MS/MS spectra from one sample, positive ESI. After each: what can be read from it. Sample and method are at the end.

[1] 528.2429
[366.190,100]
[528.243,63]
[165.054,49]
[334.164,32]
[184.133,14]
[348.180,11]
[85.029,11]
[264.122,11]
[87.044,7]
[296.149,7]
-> Likely formula C25H37NO11 ([M+H]+, ion C25H38NO11+). tR 3.9 min.
Assigned peaks: 85.029: C4H5O2+; 87.044: C4H7O2+; 165.054: C9H9O3+; 184.133: C10H18NO2+; 264.122: C14H18NO4+; 296.149: C15H22NO5+; 334.164: C18H24NO5+; 348.180: C19H26NO5+; 366.190: C19H28NO6+; 528.243: precursor
Chance of each structure for C25H37NO11 [M+H]+: 0.12 C=CC1C(OC2OC(CO)C(O)C(O)C2O)OC=C(C(=O)OC)C1C=CC1CCCN1CCCC(=O)O (in silico); 0.88 something else

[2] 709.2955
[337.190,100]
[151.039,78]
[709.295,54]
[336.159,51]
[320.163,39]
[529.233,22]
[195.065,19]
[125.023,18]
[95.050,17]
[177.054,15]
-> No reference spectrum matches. No formula scored well. Precursor loses C6H12O6 to 529.233. Small ions: 95.050 C6H7O+. tR 4.0 min.

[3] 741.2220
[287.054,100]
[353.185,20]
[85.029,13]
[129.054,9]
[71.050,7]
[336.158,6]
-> [M+H]+ of C33H40O19; a weak lead is CC1OC(Oc2c(-c3ccc(O)cc3)oc3cc(OC4OC(CO)C(O)C(O)C4OC4OC(C)C(O)C(O)C4O)cc(O)c3c2=O)C(O)C(O)C1O or something close to it. Likely class: Flavonoids. tR 4.1 min.
Assigned peaks: 71.050: C4H7O+; 85.029: C4H5O2+; 129.054: C6H9O3+; 287.054: C15H11O6+
Chance of each structure for C33H40O19 [M+H]+: 0.16 Kaempferol-3-Glucoside-2''-Rhamnoside-7-Rhamnoside, CC1OC(Oc2cc(O)c3c(=O)c(OC4OC(CO)C(O)C(O)C4OC4OC(C)C(O)C(O)C4O)c(-c4ccc(O)cc4)oc3c2)C(O)C(O)C1O; 0.10 CC1OC(Oc2cc(O)c3c(=O)c(OC4OC(C)C(O)C(O)C4OC4OC(CO)C(O)C(O)C4O)c(-c4ccc(O)cc4)oc3c2)C(O)C(O)C1O; 0.09 CC1OC(Oc2c(-c3ccc(O)cc3)oc3cc(OC4OC(CO)C(O)C(O)C4OC4OC(C)C(O)C(O)C4O)cc(O)c3c2=O)C(O)C(O)C1O; 0.08 CC1OC(Oc2cc(O)c3c(=O)c(OC4OC(C)C(OC5OC(CO)C(O)C(O)C5O)C(O)C4O)c(-c4ccc(O)cc4)oc3c2)C(O)C(O)C1O; 0.57 something else

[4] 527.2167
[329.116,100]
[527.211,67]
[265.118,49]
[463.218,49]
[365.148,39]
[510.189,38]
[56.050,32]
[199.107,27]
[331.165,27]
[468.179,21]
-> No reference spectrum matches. Ranked ion formulas (unconfirmed): C23H35N4O8S+, score 0.52. Assuming C23H35N4O8S+: fragment formulas: 510.189 C23H32N3O8S+, 468.179 C21H30N3O7S+, 463.218 C22H31N4O7+, 265.118 C13H17N2O4+, 199.107 C9H15N2O3+, 56.050 C3H6N+. Precursor loses NH3 to 510.189. tR 4.1 min.

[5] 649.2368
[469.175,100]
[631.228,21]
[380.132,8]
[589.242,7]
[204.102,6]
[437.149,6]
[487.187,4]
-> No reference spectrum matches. Ranked ion formulas (unconfirmed): C32H38N2NaO11+, score 0.25; C34H37N2O11+, score 0.09. Precursor loses H2O to 631.228, C6H12O6 to 469.175. tR 4.1 min.

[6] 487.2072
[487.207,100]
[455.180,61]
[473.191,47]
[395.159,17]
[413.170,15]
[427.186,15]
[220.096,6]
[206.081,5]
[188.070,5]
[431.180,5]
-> Likely formula C25H30N2O8 ([M+H]+, ion C25H31N2O8+). tR 4.2 min.
Assigned peaks: 188.070: C11H10NO2+; 206.081: C11H12NO3+; 220.096: C12H14NO3+; 395.159: C22H23N2O5+; 413.170: C22H25N2O6+; 427.186: C23H27N2O6+; 431.180: C22H27N2O7+; 455.180: C24H27N2O7+; 473.191: C24H29N2O8+; 487.207: precursor

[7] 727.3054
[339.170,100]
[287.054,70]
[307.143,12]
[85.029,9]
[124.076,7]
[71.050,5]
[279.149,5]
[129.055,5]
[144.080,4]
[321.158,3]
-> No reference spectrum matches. No formula scored well. Small ions: 85.029 C4H5O2+, 71.050 C4H7O+. tR 4.2 min.

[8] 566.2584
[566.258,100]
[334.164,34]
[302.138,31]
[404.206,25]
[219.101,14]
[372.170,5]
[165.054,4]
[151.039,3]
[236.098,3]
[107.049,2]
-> Ion formula probably C28H40NO11+. This scan alone may not settle the call. tR 4.3 min.
Assigned peaks: 107.049: C7H7O+; 151.039: C8H7O3+; 165.054: C9H9O3+; 219.101: C13H15O3+; 302.138: C17H20NO4+; 334.164: C18H24NO5+; 404.206: C22H30NO6+; 566.258: precursor

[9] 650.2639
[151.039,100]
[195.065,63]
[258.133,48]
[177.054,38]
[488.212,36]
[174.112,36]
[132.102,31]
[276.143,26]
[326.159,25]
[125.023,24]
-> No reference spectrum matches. Ranked ion formulas (unconfirmed): C28H44NO16+, score 0.62. Assuming C28H44NO16+: main product ions: 488.212 C22H34NO11+, 326.159 C16H24NO6+, 276.143 C12H22NO6+, 258.133 C12H20NO5+, 195.065 C10H11O4+, 177.054 C10H9O3+, 174.112 C8H16NO3+, 151.039 C8H7O3+, 125.023 C6H5O3+. Precursor loses C6H10O5 to 488.212, C12H20O10 to 326.159. tR 4.3 min.

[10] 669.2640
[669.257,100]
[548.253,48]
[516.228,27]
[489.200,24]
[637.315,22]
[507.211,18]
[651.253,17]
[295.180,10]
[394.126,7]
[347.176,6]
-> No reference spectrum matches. Ranked ion formulas (unconfirmed): C32H40F3N2O10+, score 0.84; C34H41N2O12+, score 0.12. Top candidate: [M+H]+ of C32H39F3N2O10. Assuming C32H40F3N2O10+: fragments: 651.253 C32H38F3N2O9+, 394.126 C20H19F3NO4+. Precursor loses H2O to 651.253, C6H10O5 to 507.211, C6H12O6 to 489.200. tR 4.4 min.

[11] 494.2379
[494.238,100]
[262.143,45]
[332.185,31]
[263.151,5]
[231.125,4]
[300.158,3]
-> Ion formula probably C25H36NO9+. This scan alone may not settle the call. tR 4.4 min.
Assigned peaks: 262.143: C15H20NO3+; 263.151: C15H21NO3+•; 300.158: C18H22NO3+; 332.185: C19H26NO4+; 494.238: precursor

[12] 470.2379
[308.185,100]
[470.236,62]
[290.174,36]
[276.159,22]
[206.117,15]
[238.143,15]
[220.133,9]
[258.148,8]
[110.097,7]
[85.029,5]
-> Likely formula C23H35NO9 ([M+H]+, ion C23H36NO9+). tR 4.4 min.
Assigned peaks: 85.029: C4H5O2+; 110.097: C7H12N+; 206.117: C12H16NO2+; 220.133: C13H18NO2+; 238.143: C13H20NO3+; 258.148: C16H20NO2+; 276.159: C16H22NO3+; 290.174: C17H24NO3+; 308.185: C17H26NO4+; 470.236: precursor

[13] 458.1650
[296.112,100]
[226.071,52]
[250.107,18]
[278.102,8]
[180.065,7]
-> Likely formula C20H27NO11 ([M+H]+, ion C20H28NO11+). tR 4.4 min.
Assigned peaks: 180.065: C9H10NO3+; 226.071: C10H12NO5+; 250.107: C13H16NO4+; 278.102: C14H16NO5+; 296.112: C14H18NO6+
Chance of each structure for C20H27NO11 [M+H]+: 0.13 C=CC1C(OC2OC(CO)C(O)C(O)C2O)OC=C2C(=O)N3C(C(=O)O)CC(O)C3CC21 (in silico); 0.04 C=CC1C(OC2OC(CO)C(O)C(O)C2O)OC=C2C(=O)N3C(CC(O)C3C(=O)O)CC21 (in silico); 0.83 something else

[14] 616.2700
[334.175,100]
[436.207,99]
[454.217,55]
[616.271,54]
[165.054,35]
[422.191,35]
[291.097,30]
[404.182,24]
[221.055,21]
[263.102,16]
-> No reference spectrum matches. Ranked ion formulas (unconfirmed): C27H42N3O13+, score 0.18. Precursor loses C6H10O5 to 454.217, C6H12O6 to 436.207. tR 4.5 min.

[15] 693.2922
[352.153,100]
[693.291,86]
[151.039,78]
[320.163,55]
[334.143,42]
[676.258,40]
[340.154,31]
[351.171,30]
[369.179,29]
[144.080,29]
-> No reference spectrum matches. No formula scored well. Small ions: 144.080 C10H10N+. tR 4.5 min.

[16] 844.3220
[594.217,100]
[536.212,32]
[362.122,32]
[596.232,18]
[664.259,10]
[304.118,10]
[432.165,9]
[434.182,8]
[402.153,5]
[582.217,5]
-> Ion formula probably C38H54NO20+. This ion alone may not settle the call. tR 4.6 min.
Assigned peaks: 304.118: C16H18NO5+; 362.122: C18H20NO7+; 432.165: C22H26NO8+; 434.182: C22H28NO8+; 536.212: C26H34NO11+; 582.217: C27H36NO13+; 594.217: C28H36NO13+; 664.259: C32H42NO14+

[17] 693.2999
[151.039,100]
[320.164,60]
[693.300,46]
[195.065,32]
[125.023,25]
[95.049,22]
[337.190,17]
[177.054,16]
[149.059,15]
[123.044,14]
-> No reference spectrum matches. No formula scored well. Small ions: 95.049 C6H7O+. tR 4.6 min.

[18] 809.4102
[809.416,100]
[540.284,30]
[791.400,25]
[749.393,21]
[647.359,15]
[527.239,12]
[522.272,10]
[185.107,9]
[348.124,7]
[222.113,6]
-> Likely formula C46H56N4O9 ([M+H]+, ion C46H57N4O9+). tR 4.6 min.
Assigned peaks: 185.107: C12H13N2+; 222.113: C12H16NO3+; 348.124: C21H18NO4+; 522.272: C27H40NO9+; 527.239: C28H35N2O8+; 540.284: C33H38N3O4+; 647.359: C40H47N4O4+; 749.393: C44H53N4O7+; 791.400: C46H55N4O8+; 809.416: precursor
Chance of each structure for C46H56N4O9 [M+H]+: 0.11 CCC1(O)CN2CCc3c([nH]c4ccccc34)C1C(C=C(C(=O)OC)c1cc3c(cc1OC)N(C)C1C(O)(C(=O)OC)C(OC(C)=O)C4(CC)C=CCN5CCC31C54)C2; 0.05 Leurosine, CCC12CN3CCc4c([nH]c5ccccc45)C(C(=O)OC)(c4cc5c(cc4OC)N(C)C4C(O)(C(=O)OC)C(OC(C)=O)C6(CC)C=CCN7CCC54C76)CC(C3)C1O2; 0.04 CCC1(O)CN2CCC34C(=Nc5ccccc53)C(C(=O)OC)(c3cc5c(cc3OC)N(C)C3C(O)(C(=O)OC)C(OC(C)=O)C6(CC)C=CCN7CCC53C76)CC(C2)C14; 0.80 something else

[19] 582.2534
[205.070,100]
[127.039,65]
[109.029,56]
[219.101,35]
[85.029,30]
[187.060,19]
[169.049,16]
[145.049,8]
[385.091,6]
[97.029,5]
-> Likely formula C28H36O12 ([M+NH4]+, ion C28H40NO12+). tR 4.7 min.
Assigned peaks: 85.029: C4H5O2+; 97.029: C5H5O2+; 109.029: C6H5O2+; 127.039: C6H7O3+; 145.049: C6H9O4+; 169.049: C8H9O4+; 187.060: C8H11O5+; 205.070: C8H13O6+; 219.101: C13H15O3+
Chance of each structure for C28H36O12 [M+NH4]+: 0.35 CC(=O)OC1C(OCc2cc(=O)oc3c4c(c5c(c23)OC(C)(C)CC5)OC(C)C(C)C4O)OC(CO)C(O)C1O; 0.65 something else

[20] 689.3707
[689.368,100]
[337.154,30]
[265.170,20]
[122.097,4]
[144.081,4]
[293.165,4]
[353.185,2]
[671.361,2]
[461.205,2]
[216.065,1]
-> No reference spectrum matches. No formula scored well. Small ions: 144.081 C10H10N+, 122.097 C8H12N+. tR 4.7 min.

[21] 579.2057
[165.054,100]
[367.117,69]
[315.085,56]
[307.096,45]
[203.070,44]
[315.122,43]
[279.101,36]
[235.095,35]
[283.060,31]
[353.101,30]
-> Ion formula probably C26H36NaO13+. This ion alone may not settle the call. tR 4.7 min.
Assigned peaks: 165.054: C9H9O3+; 203.070: C12H11O3+; 235.095: C11H16NaO4+; 279.101: C18H15O3+; 283.060: C16H11O5+; 307.096: C19H15O4+; 353.101: C18H18NaO6+; 367.117: C19H20NaO6+

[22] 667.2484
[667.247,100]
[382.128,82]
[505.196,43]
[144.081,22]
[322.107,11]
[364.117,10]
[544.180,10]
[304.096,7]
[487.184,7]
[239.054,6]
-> Ion formula probably C34H39N2O12+. tR 4.7 min.
Assigned peaks: 144.081: C10H10N+; 239.054: C11H11O6+; 304.096: C19H14NO3+; 322.107: C19H16NO4+; 364.117: C21H18NO5+; 382.128: C21H20NO6+; 505.196: C28H29N2O7+; 544.180: C27H30NO11+; 667.247: precursor

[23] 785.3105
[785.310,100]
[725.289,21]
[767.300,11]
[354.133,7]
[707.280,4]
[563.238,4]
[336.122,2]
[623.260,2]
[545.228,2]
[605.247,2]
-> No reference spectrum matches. No formula scored well. Precursor loses H2O to 767.300, C2H4O2 to 725.289, C6H10O5 to 623.260. tR 4.7 min.

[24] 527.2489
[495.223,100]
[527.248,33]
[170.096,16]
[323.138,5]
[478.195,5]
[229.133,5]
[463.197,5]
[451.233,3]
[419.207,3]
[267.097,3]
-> Ion formula C26H39O11+; adduct and structure open. This scan alone may not settle the call. tR 4.7 min.
Assigned peaks: 463.197: C24H31O9+; 495.223: C25H35O10+; 527.248: precursor
Chance of each structure for C26H38O11 [M+H]+: 0.12 CC1=C(CCC(C)O)C(C)(C)CC(OC2OC(COC(=O)c3cc(O)c(O)c(O)c3)C(O)C(O)C2O)C1; 0.06 CC(CCC1C(C)CC(=O)CC1(C)C)OC1OC(COC(=O)c2cc(O)c(O)c(O)c2)C(O)C(O)C1O (in silico); 0.82 something else

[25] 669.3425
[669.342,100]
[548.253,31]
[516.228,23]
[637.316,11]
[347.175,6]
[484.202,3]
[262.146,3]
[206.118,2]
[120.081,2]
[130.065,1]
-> Likely formula C42H44N4O4 ([M+H]+, ion C42H45N4O4+). tR 4.8 min.
Assigned peaks: 120.081: C8H10N+; 130.065: C9H8N+; 206.118: C12H16NO2+; 347.175: C22H23N2O2+; 484.202: C32H26N3O2+; 516.228: C33H30N3O3+; 548.253: C34H34N3O4+; 637.316: C41H41N4O3+; 669.342: precursor
Chance of each structure for C42H44N4O4 [M+H]+: 0.16 CCC12C=CCN3CCC4(C(=C(C(=O)OC)C1)Nc1ccc(C5CC67c8ccccc8NC68C=CC6(C=CCN5C67)CC8C(=O)OC)cc14)C32 (in silico); 0.84 something else

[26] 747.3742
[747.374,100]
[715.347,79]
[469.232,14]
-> Ion formula probably C44H51N4O7+. tR 4.8 min.
Assigned peaks: 469.232: C26H33N2O6+; 715.347: C43H47N4O6+; 747.374: precursor
Chance of each structure for C44H50N4O7 [M+H]+: 0.13 CCC12C=CCN3CCC4(C(=C(C(=O)OC)C1)Nc1cc(OC)c(C5C6OC6C6(CC)CC(C(=O)OC)=C7Nc8cc(OC)ccc8C78CCN5C86)cc14)C32; 0.04 CCC12C=CC(C34CN5CCC67C(=C(C(=O)OC)CC(CC)(C56)C3O4)Nc3cc(OC)ccc37)N3CCC4(C(=C(C(=O)OC)C1)Nc1cc(OC)ccc14)C32; 0.03 COC(=O)C1=C2Nc3ccccc3C23CCN2C(O)C4(CC5CC67CCC(=O)OC6CCN6CCC8(c9cccc(OC)c9N(C4)C58)C67)C4OCCC4(C1)C23 (in silico); 0.03 COC(=O)C1=C2Nc3ccc(O)cc3C23CCN2CC4(CC5CC67CC(=O)CC6CCN6CCC8(c9cccc(OC)c9N(C4)C58O)C67)C4OCCC4(C1)C23 (in silico); 0.77 something else

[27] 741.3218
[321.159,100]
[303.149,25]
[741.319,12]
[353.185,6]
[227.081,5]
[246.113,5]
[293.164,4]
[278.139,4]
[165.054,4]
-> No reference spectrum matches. Ranked ion formulas (unconfirmed): C38H49N2O13+, score 0.23. tR 4.8 min.

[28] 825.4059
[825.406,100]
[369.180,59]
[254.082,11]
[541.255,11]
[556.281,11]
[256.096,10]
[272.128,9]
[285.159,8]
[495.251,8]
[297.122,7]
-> Likely formula C46H56N4O10 ([M+H]+, ion C46H57N4O10+). tR 4.8 min.
Assigned peaks: 254.082: C15H12NO3+; 256.096: C15H14NO3+; 272.128: C16H18NO3+; 285.159: C17H21N2O2+; 297.122: C17H17N2O3+; 369.180: C21H25N2O4+; 495.251: C28H35N2O6+; 541.255: C29H37N2O8+; 556.281: C33H38N3O5+; 825.406: precursor

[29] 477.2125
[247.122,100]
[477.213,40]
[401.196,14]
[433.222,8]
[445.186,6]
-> Ion formula C25H33O9+; adduct and structure open. This scan alone may not settle the call. Some main peaks are unassigned, so the spectrum may be mixed. tR 4.8 min.

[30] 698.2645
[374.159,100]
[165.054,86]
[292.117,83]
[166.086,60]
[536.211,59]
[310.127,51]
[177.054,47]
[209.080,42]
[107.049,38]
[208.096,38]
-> Likely formula C32H43NO16 ([M+H]+, ion C32H44NO16+). tR 4.8 min.
Assigned peaks: 107.049: C7H7O+; 165.054: C9H9O3+; 166.086: C9H12NO2+; 177.054: C10H9O3+; 208.096: C11H14NO3+; 209.080: C11H13O4+; 292.117: C15H18NO5+; 310.127: C15H20NO6+; 374.159: C20H24NO6+; 536.211: C26H34NO11+

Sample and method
Organism or sample type: Catharanthus roseus
Acquired on: Orbitrap Fusion
Study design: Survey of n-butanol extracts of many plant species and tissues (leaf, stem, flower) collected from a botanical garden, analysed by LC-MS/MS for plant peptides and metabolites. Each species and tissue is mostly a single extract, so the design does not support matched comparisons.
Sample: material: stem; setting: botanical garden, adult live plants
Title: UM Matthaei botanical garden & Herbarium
Keywords: Plant peptides
